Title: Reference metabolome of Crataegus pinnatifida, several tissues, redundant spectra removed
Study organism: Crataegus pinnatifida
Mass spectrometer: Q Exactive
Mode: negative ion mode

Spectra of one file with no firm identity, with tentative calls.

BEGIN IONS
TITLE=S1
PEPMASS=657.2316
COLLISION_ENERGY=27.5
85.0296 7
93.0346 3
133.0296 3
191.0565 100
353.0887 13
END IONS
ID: Ion formula probably C31H42ClO13-. (p = 0.61).
Assigned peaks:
m/z 85.0296 C4H5O2-
m/z 191.0565 C7H11O6-
m/z 353.0887 C16H17O9-

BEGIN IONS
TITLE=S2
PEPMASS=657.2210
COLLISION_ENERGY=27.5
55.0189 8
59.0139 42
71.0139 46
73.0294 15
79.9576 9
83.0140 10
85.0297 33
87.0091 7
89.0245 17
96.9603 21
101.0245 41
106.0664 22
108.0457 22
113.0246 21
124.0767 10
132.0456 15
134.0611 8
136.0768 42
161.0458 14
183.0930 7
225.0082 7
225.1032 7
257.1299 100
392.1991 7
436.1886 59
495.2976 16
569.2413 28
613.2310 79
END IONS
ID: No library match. Formula: undetermined. Neutral losses: CO2 to 613.2310. Fragments with one fitting formula: 161.0458 C6H9O5-, 136.0768 C8H10NO-, 124.0767 C7H10NO-, 113.0246 C5H5O3-, 108.0457 C6H6NO-, 106.0664 C7H8N-, 101.0245 C4H5O3-, 89.0245 C3H5O3-, 87.0091 C3H3O3-, 85.0297 C4H5O2-, 83.0140 C4H3O2-, 73.0294 C3H5O2-, 71.0139 C3H3O2-, 59.0139 C2H3O2-, 55.0189 C3H3O-.

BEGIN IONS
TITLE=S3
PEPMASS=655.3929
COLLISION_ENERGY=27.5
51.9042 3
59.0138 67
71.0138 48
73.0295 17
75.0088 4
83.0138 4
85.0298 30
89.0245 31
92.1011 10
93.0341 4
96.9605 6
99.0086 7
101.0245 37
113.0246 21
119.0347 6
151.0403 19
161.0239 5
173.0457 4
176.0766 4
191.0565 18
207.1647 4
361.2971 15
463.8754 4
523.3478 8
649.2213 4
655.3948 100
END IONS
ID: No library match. Tentative formulas, best first: C31H59O14- (85% of fragment height). Fragments with one fitting formula: 173.0457 C7H9O5-, 113.0246 C5H5O3-, 101.0245 C4H5O3-, 99.0086 C4H3O3-, 89.0245 C3H5O3-, 85.0298 C4H5O2-, 83.0138 C4H3O2-, 75.0088 C2H3O3-, 73.0295 C3H5O2-, 71.0138 C3H3O2-, 59.0138 C2H3O2-.

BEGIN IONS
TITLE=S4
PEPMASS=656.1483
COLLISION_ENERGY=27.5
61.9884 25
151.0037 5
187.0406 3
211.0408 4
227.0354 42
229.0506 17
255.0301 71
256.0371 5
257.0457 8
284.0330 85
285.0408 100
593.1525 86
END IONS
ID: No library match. Tentative formulas, best first: C27H30NO18- (100% of fragment height).

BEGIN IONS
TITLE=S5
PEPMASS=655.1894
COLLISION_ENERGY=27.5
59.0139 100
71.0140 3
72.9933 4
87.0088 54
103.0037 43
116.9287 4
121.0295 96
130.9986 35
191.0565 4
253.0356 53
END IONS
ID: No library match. Tentative formulas, best first: C29H35O17- (90% of fragment height). Fragments with one fitting formula: 103.0037 C3H3O4-, 87.0088 C3H3O3-, 59.0139 C2H3O2-.

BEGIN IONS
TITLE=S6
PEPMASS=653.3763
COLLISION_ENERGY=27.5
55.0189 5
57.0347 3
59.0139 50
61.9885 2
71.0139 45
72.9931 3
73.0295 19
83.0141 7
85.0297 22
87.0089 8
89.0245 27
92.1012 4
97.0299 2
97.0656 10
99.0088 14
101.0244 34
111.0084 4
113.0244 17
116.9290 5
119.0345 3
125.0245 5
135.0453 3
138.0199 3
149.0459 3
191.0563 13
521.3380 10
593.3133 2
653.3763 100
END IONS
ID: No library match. Tentative formulas, best first: C31H57O14- (90% of fragment height); C32H53N4O10- (94% of fragment height). Under C31H57O14-: peaks explained: 191.0563 C7H11O6-, 149.0459 C5H9O5-, 135.0453 C8H7O2-, 125.0245 C6H5O3-, 119.0345 C4H7O4-, 113.0244 C5H5O3-, 111.0084 C5H3O3-, 101.0244 C4H5O3-, 99.0088 C4H3O3-, 97.0656 C6H9O-, 97.0299 C5H5O2-, 89.0245 C3H5O3-, 87.0089 C3H3O3-, 85.0297 C4H5O2-, 83.0141 C4H3O2-, 73.0295 C3H5O2-, 72.9931 C2HO3-, 71.0139 C3H3O2-, 59.0139 C2H3O2-, 57.0347 C3H5O-, 55.0189 C3H3O-.

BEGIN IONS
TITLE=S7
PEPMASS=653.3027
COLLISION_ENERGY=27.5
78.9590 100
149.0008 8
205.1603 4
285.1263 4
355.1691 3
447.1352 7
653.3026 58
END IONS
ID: Ion formula probably C33H51O9P2-. (p = 0.64).
Assigned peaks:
m/z 78.9590 O3P-
m/z 149.0008 C4H6O4P-
m/z 285.1263 C14H22O4P-
m/z 447.1352 C19H29O8P2-
m/z 653.3026 C33H51O9P2- precursor

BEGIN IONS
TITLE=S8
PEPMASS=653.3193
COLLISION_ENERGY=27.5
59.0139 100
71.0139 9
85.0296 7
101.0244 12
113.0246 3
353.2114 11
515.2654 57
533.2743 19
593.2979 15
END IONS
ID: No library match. Tentative formulas, best first: C33H49O13- (93% of fragment height). Neutral losses: C2H4O2 to 593.2979. Fragments with one fitting formula: 101.0244 C4H5O3-, 85.0296 C4H5O2-, 71.0139 C3H3O2-, 59.0139 C2H3O2-.

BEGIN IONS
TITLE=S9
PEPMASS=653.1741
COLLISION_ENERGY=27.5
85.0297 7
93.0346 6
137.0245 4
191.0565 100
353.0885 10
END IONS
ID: C29H33O17-; most likely C29H34O17 as [M-H]-. No structure assigned. (p = 0.74).
Assigned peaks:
m/z 85.0297 C4H5O2-
m/z 93.0346 C6H5O-
m/z 137.0245 C7H5O3-
m/z 191.0565 C7H11O6-
m/z 353.0885 C16H17O9-

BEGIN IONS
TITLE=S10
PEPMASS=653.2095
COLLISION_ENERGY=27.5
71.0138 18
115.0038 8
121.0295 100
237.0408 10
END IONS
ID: Ion formula probably C30H37O16-. (p = 0.68).
Assigned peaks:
m/z 71.0138 C3H3O2-
m/z 115.0038 C4H3O4-
m/z 121.0295 C7H5O2-
m/z 237.0408 C11H9O6-

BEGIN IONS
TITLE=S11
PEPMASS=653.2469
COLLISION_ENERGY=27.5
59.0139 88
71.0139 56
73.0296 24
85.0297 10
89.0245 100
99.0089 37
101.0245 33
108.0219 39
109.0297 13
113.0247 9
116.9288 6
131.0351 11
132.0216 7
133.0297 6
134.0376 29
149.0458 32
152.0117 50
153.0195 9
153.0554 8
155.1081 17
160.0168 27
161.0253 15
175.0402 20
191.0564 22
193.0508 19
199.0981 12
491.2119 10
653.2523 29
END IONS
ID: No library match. Formula: undetermined. Fragments with one fitting formula: 155.1081 C9H15O2-, 153.0554 C8H9O3-, 149.0458 C5H9O5-, 131.0351 C5H7O4-, 113.0247 C5H5O3-, 109.0297 C6H5O2-, 101.0245 C4H5O3-, 99.0089 C4H3O3-, 89.0245 C3H5O3-, 85.0297 C4H5O2-, 73.0296 C3H5O2-, 71.0139 C3H3O2-, 59.0139 C2H3O2-.

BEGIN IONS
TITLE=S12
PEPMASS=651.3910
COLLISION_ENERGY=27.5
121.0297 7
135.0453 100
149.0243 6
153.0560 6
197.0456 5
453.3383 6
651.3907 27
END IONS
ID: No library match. Tentative formulas, best first: C39H55O8- (100% of fragment height). If right, neutral C39H56O8, [M-H]-. Under C39H55O8-: fragment formulas: 453.3383 C30H45O3-, 197.0456 C9H9O5-, 153.0560 C8H9O3-, 149.0243 C8H5O3-, 135.0453 C8H7O2-, 121.0297 C7H5O2-.

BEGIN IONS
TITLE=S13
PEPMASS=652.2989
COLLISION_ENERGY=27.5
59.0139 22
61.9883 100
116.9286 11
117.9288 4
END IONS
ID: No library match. Formula: undetermined. Fragments with one fitting formula: 59.0139 C2H3O2-.

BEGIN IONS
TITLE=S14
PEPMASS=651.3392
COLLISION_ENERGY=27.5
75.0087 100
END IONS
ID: Ion formula probably C34H51O12-. (p = 0.66).
Assigned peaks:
m/z 75.0087 C2H3O3-

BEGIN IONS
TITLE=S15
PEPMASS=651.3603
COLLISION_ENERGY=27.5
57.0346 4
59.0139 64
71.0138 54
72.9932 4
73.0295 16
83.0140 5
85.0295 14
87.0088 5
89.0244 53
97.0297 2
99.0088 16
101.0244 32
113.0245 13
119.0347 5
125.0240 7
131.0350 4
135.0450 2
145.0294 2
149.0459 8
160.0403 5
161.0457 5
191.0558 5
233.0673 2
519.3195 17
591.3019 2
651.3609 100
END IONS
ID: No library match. Tentative formulas, best first: C31H55O14- (97% of fragment height); C32H51N4O10- (100% of fragment height). Under C31H55O14-: assigned ions: 519.3195 C26H47O10-, 191.0558 C7H11O6-, 161.0457 C6H9O5-, 149.0459 C5H9O5-, 131.0350 C5H7O4-, 125.0240 C6H5O3-, 119.0347 C4H7O4-, 113.0245 C5H5O3-, 101.0244 C4H5O3-, 99.0088 C4H3O3-, 89.0244 C3H5O3-, 87.0088 C3H3O3-, 85.0295 C4H5O2-, 83.0140 C4H3O2-, 73.0295 C3H5O2-, 72.9932 C2HO3-, 71.0138 C3H3O2-, 59.0139 C2H3O2-, 57.0346 C3H5O-. Neutral losses: C5H8O4 to 519.3195.
